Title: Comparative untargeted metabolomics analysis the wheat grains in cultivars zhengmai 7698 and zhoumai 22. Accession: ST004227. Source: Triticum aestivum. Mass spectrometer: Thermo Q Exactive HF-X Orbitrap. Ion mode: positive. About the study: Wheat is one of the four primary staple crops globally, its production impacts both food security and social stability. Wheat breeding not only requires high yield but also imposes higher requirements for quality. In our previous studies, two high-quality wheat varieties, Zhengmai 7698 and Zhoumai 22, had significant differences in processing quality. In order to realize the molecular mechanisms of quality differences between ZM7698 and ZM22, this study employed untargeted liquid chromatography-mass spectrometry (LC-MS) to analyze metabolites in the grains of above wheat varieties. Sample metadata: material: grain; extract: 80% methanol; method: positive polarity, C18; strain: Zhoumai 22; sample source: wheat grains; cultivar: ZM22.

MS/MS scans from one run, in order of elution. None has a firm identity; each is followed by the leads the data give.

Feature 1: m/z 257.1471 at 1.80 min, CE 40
140.0682  100 [C5H11NNaO2+]; 104.1074  53 [C5H14NO+]; 125.0002  17; 257.1485  15 [precursor]; 86.0970  8 [C5H12N+]; 85.0291  6 [C4H5O2+]; 184.0728  6; 74.0971  6 [C4H12N+]; 177.0239  5; 55.9352  5; 84.0813  5 [C5H10N+]; 97.0288  4; 57.0706  4; 129.1022  4
Call: Ion formula probably C10H22N2NaO4+. The spectrum may be mixed.

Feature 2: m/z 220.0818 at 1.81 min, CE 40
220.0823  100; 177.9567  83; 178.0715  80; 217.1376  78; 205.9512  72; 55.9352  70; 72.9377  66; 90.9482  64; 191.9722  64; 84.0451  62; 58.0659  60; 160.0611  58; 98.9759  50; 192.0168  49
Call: Ion C8H14NO6+, likely [M+H]+ of C8H13NO6; structure open. The spectrum may be mixed.

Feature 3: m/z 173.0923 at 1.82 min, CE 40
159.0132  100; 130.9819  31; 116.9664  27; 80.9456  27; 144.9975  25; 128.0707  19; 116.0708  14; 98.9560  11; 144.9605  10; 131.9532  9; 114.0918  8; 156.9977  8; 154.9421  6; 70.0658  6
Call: Ion formula probably C7H13N2O3+. Some main peaks are unassigned, so the spectrum may be mixed. The spectrum may be mixed.

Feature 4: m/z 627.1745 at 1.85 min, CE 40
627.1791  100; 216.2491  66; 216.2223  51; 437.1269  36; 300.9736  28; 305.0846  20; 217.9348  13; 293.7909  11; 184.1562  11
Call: Ion formula probably C22H36NaO19+. Some main peaks are unassigned, so the spectrum may be mixed.

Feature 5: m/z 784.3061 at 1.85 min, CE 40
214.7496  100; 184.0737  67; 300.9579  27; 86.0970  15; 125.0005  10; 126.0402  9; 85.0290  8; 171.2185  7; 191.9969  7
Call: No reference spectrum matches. No formula scored well. Fragments with one fitting formula: 86.0970 C5H12N+, 85.0290 C4H5O2+.

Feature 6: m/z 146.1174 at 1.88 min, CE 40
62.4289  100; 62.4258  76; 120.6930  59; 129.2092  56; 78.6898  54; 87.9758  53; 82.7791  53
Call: Ion formula C7H16NO2+; adduct and structure open. This scan alone may not settle the call. Some main peaks are unassigned, so the spectrum may be mixed. The spectrum may be mixed.

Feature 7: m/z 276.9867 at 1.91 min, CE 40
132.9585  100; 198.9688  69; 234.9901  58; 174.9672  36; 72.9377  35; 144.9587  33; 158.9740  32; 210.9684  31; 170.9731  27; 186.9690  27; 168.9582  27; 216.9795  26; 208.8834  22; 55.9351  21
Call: Likely inorganic or metal-containing ion. The spectrum may be mixed.

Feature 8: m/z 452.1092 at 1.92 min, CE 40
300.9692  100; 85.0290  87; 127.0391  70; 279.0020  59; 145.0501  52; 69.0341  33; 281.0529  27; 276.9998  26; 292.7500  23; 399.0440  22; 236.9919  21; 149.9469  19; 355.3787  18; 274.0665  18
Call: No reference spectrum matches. No formula scored well. Fragments with one fitting formula: 85.0290 C4H5O2+, 69.0341 C4H5O+.

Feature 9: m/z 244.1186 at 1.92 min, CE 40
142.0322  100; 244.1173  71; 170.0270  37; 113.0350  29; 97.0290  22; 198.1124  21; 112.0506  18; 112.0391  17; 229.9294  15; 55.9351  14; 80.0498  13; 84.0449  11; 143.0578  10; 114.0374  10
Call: Ion formula probably C11H18NO5+. This ion alone may not settle the call. The spectrum may be mixed.

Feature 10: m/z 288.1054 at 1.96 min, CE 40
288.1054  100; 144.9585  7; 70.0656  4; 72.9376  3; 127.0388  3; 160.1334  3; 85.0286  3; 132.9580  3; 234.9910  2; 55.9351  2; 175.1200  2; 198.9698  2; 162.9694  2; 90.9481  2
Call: Ion formula probably C10H19NNaO7+. This ion alone may not settle the call.

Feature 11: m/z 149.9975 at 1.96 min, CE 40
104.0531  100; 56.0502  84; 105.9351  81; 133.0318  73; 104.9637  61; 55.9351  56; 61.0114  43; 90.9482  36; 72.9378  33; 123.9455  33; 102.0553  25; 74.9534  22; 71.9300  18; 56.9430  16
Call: Likely inorganic or metal-containing ion. The spectrum may be mixed.

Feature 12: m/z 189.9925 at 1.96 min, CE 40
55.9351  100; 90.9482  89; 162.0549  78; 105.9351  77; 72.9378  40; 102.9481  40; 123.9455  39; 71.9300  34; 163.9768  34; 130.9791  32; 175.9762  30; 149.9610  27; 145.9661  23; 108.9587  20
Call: Likely inorganic or metal-containing ion.

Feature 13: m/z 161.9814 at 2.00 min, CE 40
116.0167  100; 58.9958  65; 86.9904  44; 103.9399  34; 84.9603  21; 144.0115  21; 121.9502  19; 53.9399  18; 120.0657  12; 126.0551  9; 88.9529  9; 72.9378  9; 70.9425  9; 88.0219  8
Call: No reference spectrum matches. No formula scored well. The spectrum may be mixed.

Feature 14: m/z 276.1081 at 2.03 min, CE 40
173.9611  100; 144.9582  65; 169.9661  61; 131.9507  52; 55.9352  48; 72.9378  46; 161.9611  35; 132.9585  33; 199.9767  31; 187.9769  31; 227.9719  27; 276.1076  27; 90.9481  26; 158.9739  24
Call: Ion formula probably C11H18NO7+. This ion alone may not settle the call. Some main peaks are unassigned, so the spectrum may be mixed. The spectrum may be mixed.

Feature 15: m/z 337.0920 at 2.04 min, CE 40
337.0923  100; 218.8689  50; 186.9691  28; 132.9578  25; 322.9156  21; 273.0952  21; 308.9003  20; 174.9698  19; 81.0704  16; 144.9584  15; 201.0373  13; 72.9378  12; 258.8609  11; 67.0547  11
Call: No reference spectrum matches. No formula scored well. Fragments with one fitting formula: 81.0704 C6H9+, 67.0547 C5H7+. The spectrum may be mixed.
